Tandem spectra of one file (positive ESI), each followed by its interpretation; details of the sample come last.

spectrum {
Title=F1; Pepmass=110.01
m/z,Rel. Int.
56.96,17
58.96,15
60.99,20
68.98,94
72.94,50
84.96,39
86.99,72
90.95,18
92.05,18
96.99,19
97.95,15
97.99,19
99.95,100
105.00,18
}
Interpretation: Reads as inorganic or metal-containing ion. This scan alone may not settle the call. (p = 0.76). It comes off at 1.2 min.

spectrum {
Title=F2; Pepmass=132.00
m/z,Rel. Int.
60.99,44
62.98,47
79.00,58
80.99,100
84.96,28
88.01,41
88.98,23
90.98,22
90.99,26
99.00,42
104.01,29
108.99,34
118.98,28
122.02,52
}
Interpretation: Reads as metal adduct ion. This scan alone may not settle the call. (p = 0.73). It comes off at 1.3 min.

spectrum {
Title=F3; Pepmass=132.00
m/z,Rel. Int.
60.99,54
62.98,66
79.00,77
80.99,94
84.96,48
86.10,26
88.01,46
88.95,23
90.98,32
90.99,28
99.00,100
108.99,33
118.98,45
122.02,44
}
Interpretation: Reads as metal adduct ion. (p = 0.74). It comes off at 1.2 min.

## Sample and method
Acquired on: maXis
Run type: blank
Title: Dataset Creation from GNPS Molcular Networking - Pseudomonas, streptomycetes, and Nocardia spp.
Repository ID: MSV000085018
